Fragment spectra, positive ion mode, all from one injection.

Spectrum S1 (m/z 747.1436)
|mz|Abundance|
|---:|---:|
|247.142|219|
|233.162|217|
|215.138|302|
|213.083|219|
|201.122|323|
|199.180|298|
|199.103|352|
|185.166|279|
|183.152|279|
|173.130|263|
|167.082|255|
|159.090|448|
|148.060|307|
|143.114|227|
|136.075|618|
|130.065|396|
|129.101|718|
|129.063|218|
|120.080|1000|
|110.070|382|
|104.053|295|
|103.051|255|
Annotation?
Low-mass fragments fit 130.065 C9H8N+. No confident formula. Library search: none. Observed at 6.0 min.

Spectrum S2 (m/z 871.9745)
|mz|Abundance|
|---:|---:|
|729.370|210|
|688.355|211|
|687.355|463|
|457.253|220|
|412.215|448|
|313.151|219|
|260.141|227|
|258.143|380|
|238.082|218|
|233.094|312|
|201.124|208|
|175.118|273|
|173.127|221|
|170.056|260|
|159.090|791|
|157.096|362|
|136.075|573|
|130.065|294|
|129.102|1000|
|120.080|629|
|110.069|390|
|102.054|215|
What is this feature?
Low-mass fragments fit 130.065 C9H8N+, 102.054 C4H8NO2+. No confident formula. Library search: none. Observed at 6.0 min.

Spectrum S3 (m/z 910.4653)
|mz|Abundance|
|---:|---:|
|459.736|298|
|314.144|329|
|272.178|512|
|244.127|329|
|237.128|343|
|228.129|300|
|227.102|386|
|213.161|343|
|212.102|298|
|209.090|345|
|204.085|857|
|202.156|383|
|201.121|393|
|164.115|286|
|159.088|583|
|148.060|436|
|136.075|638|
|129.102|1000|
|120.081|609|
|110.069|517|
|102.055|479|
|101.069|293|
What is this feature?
Low-mass fragments fit 102.055 C4H8NO2+, 101.069 C4H9N2O+. No confident formula. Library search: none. Observed at 6.1 min.

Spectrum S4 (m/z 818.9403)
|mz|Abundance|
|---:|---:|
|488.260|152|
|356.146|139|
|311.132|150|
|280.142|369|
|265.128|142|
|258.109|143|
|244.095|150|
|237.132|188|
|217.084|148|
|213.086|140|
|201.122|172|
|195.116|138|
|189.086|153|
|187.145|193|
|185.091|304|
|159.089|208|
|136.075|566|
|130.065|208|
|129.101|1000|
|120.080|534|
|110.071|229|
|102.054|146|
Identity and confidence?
Low-mass fragments fit 130.065 C9H8N+, 102.054 C4H8NO2+. No confident formula. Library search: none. Observed at 6.3 min.

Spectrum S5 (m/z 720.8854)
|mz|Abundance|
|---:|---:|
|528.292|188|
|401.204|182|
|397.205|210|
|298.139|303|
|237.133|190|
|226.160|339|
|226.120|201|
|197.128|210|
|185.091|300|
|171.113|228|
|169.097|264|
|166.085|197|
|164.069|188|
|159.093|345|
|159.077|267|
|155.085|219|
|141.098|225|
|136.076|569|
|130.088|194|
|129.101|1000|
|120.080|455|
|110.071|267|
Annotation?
Low-mass fragments fit 155.085 C12H11+. No confident formula. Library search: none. Observed at 6.3 min.

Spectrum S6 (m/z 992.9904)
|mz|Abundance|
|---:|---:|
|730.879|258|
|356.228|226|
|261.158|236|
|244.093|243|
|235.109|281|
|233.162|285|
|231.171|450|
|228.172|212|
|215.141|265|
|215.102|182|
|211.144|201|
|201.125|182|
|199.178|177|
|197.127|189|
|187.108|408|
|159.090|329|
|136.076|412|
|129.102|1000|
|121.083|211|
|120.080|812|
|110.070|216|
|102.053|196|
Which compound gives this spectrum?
Low-mass fragments fit 102.053 C4H8NO2+. No confident formula. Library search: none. Observed at 6.4 min.

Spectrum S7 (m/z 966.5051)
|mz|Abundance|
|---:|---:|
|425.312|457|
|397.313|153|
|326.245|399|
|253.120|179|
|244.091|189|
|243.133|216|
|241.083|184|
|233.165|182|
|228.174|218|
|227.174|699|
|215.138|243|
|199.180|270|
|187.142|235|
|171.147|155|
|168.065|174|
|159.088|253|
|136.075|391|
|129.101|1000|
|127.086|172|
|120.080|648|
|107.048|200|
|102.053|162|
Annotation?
Low-mass fragments fit 102.053 C4H8NO2+. No confident formula. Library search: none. Observed at 6.4 min.

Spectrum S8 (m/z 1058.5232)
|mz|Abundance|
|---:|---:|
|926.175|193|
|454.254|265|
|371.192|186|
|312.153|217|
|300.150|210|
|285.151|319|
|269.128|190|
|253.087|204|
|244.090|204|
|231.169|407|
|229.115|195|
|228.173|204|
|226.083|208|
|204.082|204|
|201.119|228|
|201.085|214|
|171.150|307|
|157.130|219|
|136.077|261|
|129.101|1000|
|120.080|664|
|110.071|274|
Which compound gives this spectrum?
Low-mass fragments fit 171.150 C9H19N2O+. No confident formula. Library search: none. Observed at 6.4 min.

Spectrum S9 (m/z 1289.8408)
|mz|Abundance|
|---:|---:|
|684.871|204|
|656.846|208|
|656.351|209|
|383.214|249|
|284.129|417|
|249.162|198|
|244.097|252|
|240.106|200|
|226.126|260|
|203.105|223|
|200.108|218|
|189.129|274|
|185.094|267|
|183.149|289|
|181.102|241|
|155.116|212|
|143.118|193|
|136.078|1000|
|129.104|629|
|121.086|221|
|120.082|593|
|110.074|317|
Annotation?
Tentative composition C62H114N12NaO15+. This ion alone may not settle the call. Observed at 6.7 min.
Annotated peaks: 143.118 = C7H15N2O+; 181.102 = C14H13+; 183.149 = C10H19N2O+

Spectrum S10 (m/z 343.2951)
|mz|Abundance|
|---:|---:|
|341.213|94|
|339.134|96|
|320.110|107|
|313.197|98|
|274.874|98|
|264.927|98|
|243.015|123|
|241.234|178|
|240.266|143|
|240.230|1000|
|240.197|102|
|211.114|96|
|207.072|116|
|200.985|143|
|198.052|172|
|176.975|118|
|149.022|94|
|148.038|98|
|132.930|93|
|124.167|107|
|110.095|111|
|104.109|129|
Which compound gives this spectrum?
Tentative composition C19H39N2O3+. Observed at 6.9 min.
Annotated peaks: 110.095 = C7H12N+; 240.197 = C14H26NO2+; 240.230 = C15H30NO+; 240.266 = C16H34N+

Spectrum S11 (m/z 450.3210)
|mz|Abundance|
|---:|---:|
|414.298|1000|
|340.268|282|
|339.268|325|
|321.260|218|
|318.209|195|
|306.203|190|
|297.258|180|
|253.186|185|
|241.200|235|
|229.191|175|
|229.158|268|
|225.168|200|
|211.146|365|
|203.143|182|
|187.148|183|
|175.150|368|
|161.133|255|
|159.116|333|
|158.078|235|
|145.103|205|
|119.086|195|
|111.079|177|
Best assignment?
C26H44NO5+; most likely C26H43NO5 as [M+H]+. No structure assigned. Class: Steroids and steroid derivatives. Observed at 7.2 min.
Annotated peaks: 111.079 = C7H11O+; 119.086 = C9H11+; 159.116 = C12H15+; 161.133 = C12H17+; 187.148 = C14H19+; 203.143 = C14H19O+; 211.146 = C16H19+; 229.158 = C16H21O+; 297.258 = C22H33+; 306.203 = C18H28NO3+; 321.260 = C17H37O5+; 339.268 = C24H35O+; 414.298 = C26H40NO3+ loss of 2 H2O
Chance of each structure for C26H43NO5 [M+H]+: glycodeoxycholic acid, CC(CCC(=O)NCC(=O)O)C1CCC2C3CCC4CC(O)CCC4(C)C3CC(O)C12C 28%; none of these 72%

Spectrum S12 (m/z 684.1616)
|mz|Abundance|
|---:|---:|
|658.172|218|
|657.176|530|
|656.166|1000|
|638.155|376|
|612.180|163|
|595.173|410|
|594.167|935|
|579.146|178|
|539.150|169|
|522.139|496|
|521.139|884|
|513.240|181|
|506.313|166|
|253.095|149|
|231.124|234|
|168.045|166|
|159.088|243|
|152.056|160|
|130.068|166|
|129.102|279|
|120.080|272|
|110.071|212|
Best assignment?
Losses from the precursor: CO to 656.166, CH2O2 to 638.155. No confident formula. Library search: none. Observed at 7.3 min.

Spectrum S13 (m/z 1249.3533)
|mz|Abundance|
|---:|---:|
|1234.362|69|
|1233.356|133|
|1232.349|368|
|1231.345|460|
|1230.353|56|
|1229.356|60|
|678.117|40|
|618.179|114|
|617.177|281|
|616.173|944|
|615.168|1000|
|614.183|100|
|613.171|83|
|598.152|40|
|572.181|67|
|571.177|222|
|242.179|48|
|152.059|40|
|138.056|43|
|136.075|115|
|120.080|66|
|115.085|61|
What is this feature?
Losses from the precursor: H2O to 1231.345. Low-mass fragments fit 115.085 C5H11N2O+. No confident formula. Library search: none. Observed at 7.3 min.

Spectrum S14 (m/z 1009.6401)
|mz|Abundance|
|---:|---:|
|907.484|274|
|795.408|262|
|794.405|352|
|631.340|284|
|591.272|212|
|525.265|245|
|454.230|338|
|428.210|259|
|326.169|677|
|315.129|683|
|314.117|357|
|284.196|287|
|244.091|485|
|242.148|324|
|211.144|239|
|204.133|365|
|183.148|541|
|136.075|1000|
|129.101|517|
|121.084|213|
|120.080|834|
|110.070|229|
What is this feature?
No confident formula. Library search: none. Observed at 7.5 min.

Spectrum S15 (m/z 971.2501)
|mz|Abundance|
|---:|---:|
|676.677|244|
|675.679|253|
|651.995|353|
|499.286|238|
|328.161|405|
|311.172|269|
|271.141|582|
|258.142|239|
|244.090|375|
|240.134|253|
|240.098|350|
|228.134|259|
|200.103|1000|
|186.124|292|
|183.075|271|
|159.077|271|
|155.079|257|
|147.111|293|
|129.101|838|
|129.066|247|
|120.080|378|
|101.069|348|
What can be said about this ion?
Low-mass fragments fit 147.111 C6H15N2O2+, 101.069 C4H9N2O+. No confident formula. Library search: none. Observed at 7.7 min.

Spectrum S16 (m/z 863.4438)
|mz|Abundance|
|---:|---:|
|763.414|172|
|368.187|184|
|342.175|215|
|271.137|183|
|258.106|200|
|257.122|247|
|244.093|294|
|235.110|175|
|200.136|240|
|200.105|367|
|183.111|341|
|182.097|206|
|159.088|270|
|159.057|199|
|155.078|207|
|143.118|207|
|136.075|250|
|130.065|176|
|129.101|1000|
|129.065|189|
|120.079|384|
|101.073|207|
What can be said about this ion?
Low-mass fragments fit 130.065 C9H8N+. No confident formula. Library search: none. Observed at 7.7 min.

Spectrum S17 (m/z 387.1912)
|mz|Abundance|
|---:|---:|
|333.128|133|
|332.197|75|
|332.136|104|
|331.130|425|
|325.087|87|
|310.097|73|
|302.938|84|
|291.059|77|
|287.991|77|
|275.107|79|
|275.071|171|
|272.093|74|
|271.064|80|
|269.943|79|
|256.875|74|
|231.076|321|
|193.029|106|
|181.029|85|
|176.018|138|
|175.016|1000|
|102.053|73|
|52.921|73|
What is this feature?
Likely C#CCCCCC(=O)NC(=O)CC(NC(=O)CCc1ccc(C)cc1)C(=O)O or a close isomer (C21H26N2O5, [M+H]+). A better scan would help confirm this. Observed at 7.7 min.
Annotated peaks: 231.076 = C12H11N2O3+; 272.093 = C15H14NO4+; 275.107 = C19H15O2+; 331.130 = C17H19N2O5+ loss of C4H8
Chance of each structure for C21H26N2O5 [M+H]+: C#CCCCCC(=O)NC(=O)CC(NC(=O)CCc1ccc(C)cc1)C(=O)O 31%; none of these 69%

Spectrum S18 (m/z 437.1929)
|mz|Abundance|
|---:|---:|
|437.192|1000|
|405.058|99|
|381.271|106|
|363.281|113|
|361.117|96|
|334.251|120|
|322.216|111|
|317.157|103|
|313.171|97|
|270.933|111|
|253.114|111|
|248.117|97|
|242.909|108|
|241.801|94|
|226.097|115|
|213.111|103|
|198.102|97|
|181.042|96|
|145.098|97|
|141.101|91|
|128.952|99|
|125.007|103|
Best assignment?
Tentative composition C24H30NaO6+. A better scan would help confirm this. Observed at 7.8 min.

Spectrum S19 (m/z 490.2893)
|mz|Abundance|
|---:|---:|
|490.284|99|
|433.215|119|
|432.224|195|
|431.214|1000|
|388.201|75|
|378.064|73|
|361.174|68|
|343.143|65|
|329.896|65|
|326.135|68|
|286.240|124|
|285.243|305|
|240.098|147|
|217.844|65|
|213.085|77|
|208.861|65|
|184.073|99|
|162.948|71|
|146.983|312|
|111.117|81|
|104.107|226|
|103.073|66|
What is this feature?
Likely the lipid LPC 14:0 (C22H46NO7P, [M+Na]+). Observed at 7.9 min.
Annotated peaks: 104.107 = C5H14NO+; 111.117 = C8H15+; 361.174 = C15H31NaO6P+; 431.214 = C19H37NaO7P+ loss of C3H9N; 490.284 = C22H46NNaO7P+ (precursor)

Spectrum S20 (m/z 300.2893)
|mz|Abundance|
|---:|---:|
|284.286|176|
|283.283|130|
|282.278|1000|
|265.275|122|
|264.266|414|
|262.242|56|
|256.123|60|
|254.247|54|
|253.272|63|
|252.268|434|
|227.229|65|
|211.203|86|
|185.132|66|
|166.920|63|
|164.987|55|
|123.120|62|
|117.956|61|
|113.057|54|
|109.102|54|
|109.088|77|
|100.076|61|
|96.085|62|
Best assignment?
C18H38NO2+; most likely C18H37NO2 as [M+H]+. No structure assigned. Observed at 8.2 min.
Annotated peaks: 100.076 = C5H10NO+; 109.102 = C8H13+; 211.203 = C14H27O+ loss of C4H11NO; 252.268 = C17H34N+ loss of CH4O2; 254.247 = C16H32NO+ loss of C2H6O; 264.266 = C18H34N+ loss of 2 H2O; 282.278 = C18H36NO+ loss of H2O

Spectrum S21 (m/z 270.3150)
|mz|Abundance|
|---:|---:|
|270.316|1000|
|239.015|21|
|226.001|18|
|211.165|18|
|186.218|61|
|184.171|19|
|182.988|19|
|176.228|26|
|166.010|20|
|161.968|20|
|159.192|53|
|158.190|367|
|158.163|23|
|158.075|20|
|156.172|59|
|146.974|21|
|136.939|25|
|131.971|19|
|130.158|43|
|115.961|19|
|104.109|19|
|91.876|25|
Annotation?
Tentative composition C18H40N+. Class: Organonitrogen compounds. Possibly formed in the source. Observed at 8.5 min.
Annotated peaks: 130.158 = C8H20N+; 158.190 = C10H24N+; 270.316 = C18H40N+ (precursor)

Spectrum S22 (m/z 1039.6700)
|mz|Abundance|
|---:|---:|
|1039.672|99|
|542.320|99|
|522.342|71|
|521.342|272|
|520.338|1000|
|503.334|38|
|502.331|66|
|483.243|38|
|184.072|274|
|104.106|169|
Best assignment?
Tentative composition C52H101N2O14P2+. Some main peaks are unassigned, so the spectrum may be mixed. Observed at 8.5 min.

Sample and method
Organism or sample type: Homo sapiens
MS platform: maXis
Study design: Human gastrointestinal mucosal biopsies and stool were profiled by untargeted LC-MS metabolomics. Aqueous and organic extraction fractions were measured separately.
Method: aqueous extract, maXis
Material: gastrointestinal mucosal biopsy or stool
Project: Human dataset
Repository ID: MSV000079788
